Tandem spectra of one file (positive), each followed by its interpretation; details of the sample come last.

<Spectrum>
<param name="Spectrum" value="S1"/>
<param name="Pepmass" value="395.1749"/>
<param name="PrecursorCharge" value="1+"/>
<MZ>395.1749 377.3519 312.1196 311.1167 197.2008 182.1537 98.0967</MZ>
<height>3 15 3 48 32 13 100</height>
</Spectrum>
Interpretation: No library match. Formula: undetermined. Fragments with one fitting formula: 98.0967 C6H12N+. Eluted at 5.0 min.

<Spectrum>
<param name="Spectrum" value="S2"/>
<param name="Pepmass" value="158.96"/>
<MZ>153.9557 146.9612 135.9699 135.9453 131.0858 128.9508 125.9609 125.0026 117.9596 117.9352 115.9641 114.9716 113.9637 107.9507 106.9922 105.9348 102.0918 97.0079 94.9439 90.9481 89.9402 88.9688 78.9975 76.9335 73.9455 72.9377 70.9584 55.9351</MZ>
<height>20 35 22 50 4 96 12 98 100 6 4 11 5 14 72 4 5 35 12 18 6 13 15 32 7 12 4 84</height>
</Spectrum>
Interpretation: Reads as calcium adduct ion (CaC4H2NO2Na+). Confidence 0.69. Eluted at 5.0 min.

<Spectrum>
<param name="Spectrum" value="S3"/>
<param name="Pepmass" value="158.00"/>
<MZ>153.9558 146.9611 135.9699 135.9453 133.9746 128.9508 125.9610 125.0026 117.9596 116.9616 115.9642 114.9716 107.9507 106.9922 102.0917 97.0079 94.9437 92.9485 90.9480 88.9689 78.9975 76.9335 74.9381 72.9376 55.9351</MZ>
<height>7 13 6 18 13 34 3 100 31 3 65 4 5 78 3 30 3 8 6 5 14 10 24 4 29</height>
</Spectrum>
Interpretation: Likely inorganic or metal-containing ion. Confidence 0.80. Eluted at 5.0 min.

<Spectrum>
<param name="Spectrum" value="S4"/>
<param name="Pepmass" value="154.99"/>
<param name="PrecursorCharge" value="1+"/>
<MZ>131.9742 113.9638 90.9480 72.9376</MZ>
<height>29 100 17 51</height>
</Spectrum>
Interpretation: Likely inorganic or metal-containing ion. Confidence 0.80. Eluted at 5.0 min.

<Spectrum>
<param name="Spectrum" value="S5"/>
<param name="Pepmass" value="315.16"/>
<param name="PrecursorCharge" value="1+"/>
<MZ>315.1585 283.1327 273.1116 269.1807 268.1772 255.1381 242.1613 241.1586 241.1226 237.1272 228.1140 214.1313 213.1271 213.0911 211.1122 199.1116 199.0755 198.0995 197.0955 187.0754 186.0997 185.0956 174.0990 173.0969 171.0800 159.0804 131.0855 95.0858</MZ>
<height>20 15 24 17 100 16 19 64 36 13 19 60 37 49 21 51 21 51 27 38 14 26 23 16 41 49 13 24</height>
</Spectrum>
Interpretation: Reads as calcium adduct ion (CaC16H28O2Na+). Confidence 0.63. Eluted at 5.0 min.

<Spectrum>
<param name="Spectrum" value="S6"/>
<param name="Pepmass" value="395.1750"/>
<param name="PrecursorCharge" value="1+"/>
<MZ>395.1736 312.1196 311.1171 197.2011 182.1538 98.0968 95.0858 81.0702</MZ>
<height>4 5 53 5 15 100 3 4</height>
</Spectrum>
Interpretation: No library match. Formula: undetermined. Fragments with one fitting formula: 98.0968 C6H12N+. Eluted at 5.0 min.

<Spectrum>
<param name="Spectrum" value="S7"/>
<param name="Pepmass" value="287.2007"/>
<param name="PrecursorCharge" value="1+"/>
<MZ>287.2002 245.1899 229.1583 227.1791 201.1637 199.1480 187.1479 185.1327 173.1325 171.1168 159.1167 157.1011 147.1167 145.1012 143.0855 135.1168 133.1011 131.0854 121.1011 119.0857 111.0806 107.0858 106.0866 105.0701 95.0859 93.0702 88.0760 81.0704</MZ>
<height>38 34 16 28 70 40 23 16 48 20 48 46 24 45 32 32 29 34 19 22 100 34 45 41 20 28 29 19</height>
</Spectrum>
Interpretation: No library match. Formula: undetermined. Fragments with one fitting formula: 173.1325 C13H17+, 171.1168 C13H15+, 159.1167 C12H15+, 157.1011 C12H13+, 145.1012 C11H13+, 143.0855 C11H11+, 131.0854 C10H11+, 119.0857 C9H11+, 111.0806 C7H11O+, 107.0858 C8H11+, 105.0701 C8H9+, 95.0859 C7H11+, 93.0702 C7H9+, 81.0704 C6H9+. Eluted at 5.0 min.

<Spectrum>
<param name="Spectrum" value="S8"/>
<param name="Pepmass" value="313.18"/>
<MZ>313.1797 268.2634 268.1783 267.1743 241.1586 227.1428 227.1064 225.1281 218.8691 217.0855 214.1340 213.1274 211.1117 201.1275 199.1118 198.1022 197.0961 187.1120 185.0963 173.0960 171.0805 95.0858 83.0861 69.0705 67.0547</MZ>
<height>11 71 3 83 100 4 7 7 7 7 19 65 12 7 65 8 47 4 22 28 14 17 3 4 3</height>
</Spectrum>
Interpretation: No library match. Formula: undetermined. Fragments with one fitting formula: 95.0858 C7H11+. Eluted at 5.0 min.

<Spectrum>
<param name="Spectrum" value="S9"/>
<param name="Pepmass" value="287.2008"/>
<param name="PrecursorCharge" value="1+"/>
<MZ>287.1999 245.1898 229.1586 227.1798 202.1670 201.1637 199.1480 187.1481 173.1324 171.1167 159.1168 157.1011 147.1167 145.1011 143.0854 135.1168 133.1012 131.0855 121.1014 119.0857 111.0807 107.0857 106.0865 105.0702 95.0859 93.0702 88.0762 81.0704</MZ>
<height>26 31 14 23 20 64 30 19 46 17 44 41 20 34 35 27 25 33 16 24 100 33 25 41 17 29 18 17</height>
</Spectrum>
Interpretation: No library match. Formula: undetermined. Fragments with one fitting formula: 173.1324 C13H17+, 171.1167 C13H15+, 159.1168 C12H15+, 157.1011 C12H13+, 145.1011 C11H13+, 143.0854 C11H11+, 131.0855 C10H11+, 119.0857 C9H11+, 111.0807 C7H11O+, 107.0857 C8H11+, 105.0702 C8H9+, 95.0859 C7H11+, 93.0702 C7H9+, 81.0704 C6H9+. Eluted at 5.0 min.

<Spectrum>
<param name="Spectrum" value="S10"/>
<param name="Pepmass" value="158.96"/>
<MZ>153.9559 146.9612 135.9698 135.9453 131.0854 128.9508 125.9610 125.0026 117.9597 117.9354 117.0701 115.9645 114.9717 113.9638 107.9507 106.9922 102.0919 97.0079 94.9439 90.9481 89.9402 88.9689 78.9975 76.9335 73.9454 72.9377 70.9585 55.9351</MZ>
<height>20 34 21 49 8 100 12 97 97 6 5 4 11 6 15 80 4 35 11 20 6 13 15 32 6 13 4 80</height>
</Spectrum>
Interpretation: Reads as calcium adduct ion (CaC4H2NO2Na+). Confidence 0.69. Eluted at 5.1 min.

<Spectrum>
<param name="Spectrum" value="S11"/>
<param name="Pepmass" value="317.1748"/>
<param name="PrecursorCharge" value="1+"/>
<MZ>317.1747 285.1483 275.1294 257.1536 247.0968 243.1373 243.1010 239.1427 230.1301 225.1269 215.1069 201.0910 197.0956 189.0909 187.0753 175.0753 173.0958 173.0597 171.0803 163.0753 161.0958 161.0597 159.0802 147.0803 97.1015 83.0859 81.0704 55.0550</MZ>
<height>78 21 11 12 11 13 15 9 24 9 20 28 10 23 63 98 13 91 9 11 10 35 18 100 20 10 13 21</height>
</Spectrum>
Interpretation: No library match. Formula: undetermined. Fragments with one fitting formula: 161.0958 C11H13O+, 159.0802 C11H11O+, 97.1015 C7H13+, 83.0859 C6H11+, 81.0704 C6H9+. Eluted at 5.1 min.

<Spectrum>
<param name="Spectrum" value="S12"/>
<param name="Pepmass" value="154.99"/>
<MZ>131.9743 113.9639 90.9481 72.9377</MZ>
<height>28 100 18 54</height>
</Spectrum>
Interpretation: Likely inorganic or metal-containing ion. Confidence 0.80. Eluted at 5.1 min.

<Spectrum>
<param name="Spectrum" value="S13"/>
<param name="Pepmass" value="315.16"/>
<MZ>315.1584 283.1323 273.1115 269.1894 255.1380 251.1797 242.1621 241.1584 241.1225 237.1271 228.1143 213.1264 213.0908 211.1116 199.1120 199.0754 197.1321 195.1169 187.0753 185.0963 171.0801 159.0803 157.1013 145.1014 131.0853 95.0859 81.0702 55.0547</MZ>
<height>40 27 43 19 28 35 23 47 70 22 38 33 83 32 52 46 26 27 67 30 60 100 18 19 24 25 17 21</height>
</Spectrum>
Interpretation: Reads as calcium adduct ion (CaC16H28O2Na+). Confidence 0.64. Eluted at 5.1 min.

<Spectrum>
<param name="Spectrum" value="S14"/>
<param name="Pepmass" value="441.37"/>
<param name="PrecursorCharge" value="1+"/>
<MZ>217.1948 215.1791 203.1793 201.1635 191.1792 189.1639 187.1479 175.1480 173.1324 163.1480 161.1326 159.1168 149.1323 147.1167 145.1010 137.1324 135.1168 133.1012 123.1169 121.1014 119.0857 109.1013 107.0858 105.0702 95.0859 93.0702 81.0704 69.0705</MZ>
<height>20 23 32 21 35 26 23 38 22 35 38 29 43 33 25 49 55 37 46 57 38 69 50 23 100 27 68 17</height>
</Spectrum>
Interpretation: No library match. Formula: undetermined. Fragments with one fitting formula: 173.1324 C13H17+, 163.1480 C12H19+, 161.1326 C12H17+, 159.1168 C12H15+, 149.1323 C11H17+, 145.1010 C11H13+, 137.1324 C10H17+, 123.1169 C9H15+, 119.0857 C9H11+, 109.1013 C8H13+, 107.0858 C8H11+, 105.0702 C8H9+, 95.0859 C7H11+, 93.0702 C7H9+, 81.0704 C6H9+. Eluted at 5.1 min.

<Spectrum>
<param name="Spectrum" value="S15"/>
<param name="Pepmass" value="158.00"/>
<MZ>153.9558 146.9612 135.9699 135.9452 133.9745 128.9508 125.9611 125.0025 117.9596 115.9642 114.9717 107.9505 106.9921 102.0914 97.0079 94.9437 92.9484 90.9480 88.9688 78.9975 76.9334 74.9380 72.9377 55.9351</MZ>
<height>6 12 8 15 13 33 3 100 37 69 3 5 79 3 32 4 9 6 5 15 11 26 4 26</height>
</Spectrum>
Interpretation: Likely inorganic or metal-containing ion. A better scan would help confirm this. Confidence 0.78. Eluted at 5.1 min.

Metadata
Sample origin: Euphorbiaceae
Acquired on: Q-Exactive Plus
Preparation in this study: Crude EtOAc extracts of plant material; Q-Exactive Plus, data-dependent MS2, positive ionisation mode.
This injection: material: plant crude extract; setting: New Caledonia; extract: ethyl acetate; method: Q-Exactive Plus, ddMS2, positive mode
Project: New Caledonian Euphorbiaceae part1
MassIVE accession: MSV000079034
